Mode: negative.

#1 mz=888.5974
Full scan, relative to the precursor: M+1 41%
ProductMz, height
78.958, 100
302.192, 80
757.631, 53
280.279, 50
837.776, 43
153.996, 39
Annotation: Ion formula probably C47H87NO12P-. RT 983 s.

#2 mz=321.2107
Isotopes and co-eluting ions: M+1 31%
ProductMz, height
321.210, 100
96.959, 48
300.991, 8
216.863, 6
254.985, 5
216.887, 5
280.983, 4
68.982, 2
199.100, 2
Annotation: Ion C16H33O4S-, likely [M-H]- of C16H34O4S; structure open. RT 1010 s.

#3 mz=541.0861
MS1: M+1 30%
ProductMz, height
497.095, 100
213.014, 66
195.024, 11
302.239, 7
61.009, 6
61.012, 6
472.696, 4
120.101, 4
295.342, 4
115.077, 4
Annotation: Candidate ion formulas, none certain: C30H16F3N2O3S- (score 0.25, explains 76%). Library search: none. RT 895 s.

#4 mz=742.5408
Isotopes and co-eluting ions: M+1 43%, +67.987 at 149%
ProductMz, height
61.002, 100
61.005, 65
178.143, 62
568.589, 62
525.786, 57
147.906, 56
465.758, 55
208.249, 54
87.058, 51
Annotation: Ion formula probably C41H77NO8P-. Another ion of the same compound would help confirm this. Much of the strong signal is not assigned to this ion. RT 1030 s.

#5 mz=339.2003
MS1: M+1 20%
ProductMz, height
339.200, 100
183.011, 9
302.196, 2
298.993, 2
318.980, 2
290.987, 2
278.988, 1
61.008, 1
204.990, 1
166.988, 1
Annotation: Ion C19H31O3S-, likely [M-H]- of C19H32O3S; structure open. RT 927 s.

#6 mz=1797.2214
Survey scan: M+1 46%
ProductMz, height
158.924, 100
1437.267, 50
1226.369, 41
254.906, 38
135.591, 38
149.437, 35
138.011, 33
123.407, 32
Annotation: Ion formula probably C94H177N2O25P2-. What was isolated is the M+1 isotope of that ion. RT 910 s.

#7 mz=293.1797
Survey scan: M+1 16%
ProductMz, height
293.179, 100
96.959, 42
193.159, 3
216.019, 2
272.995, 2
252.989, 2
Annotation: Ion C14H29O4S-, likely [M-H]- of C14H30O4S; structure open. RT 911 s.

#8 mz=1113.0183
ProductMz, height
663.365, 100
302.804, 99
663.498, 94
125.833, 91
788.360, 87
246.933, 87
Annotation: Ion formula probably C71H134NO7-. This scan alone may not settle the call. Much of the strong signal is not assigned to this ion. RT 910 s.

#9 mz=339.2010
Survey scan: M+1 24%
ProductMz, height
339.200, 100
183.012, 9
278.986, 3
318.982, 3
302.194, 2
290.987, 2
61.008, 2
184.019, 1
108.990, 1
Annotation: Ion C19H31O3S-, likely [M-H]- of C19H32O3S; structure open. RT 1028 s.

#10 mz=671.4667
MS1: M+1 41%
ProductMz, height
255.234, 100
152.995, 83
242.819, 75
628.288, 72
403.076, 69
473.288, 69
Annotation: Ion formula probably C37H68O8P-. Much of the strong signal is not assigned to this ion. RT 932 s.

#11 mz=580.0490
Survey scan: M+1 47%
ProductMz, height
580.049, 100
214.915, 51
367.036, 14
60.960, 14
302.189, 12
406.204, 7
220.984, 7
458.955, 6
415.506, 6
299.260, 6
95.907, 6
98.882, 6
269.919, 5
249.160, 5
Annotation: Reads as inorganic or metal-containing ion. RT 986 s.

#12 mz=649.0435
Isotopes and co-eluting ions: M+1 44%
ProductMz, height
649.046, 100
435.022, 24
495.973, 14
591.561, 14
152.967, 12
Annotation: Reads as inorganic or metal-containing ion. RT 1010 s.

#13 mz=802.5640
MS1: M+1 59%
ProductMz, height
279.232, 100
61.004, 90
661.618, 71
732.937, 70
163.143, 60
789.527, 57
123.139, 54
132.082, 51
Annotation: Ion formula probably C43H81NO10P-. This scan alone may not settle the call. Much of the strong signal is not assigned to this ion. RT 1020 s.

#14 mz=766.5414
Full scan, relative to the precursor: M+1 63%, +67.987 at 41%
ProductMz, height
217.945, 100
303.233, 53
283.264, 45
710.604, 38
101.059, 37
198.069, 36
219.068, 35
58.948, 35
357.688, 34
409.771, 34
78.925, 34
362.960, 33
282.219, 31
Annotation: Ion formula probably C43H77NO8P-. This scan alone may not settle the call. Much of the strong signal is not assigned to this ion. RT 1043 s.

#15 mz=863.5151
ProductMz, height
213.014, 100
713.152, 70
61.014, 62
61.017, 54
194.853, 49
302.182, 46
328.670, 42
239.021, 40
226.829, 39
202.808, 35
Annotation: Ion formula probably C47H75O14-. This scan alone may not settle the call. Much of the strong signal is not assigned to this ion. The spectrum may be mixed. RT 1040 s.

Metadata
Organism or sample type: Mus musculus
Instrument: Thermo Q Exactive HF-X Orbitrap
Study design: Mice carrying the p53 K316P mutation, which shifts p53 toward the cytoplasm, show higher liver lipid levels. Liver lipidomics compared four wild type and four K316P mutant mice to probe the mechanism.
Preparation in this study: Flash-frozen liver crushed, extracted with water/methanol/MTBE with EquiSplash internal standard, reconstituted in IPA; RP C18 BEH LC, positive/negative switching, top 5 DDA on Q Exactive.
Sample: genotype: wild type; extract: water/methanol/MTBE liquid-liquid partition; material: liver; method: reversed phase C18 lipidomics, positive/negative switching; strain: C57BL/6J
Data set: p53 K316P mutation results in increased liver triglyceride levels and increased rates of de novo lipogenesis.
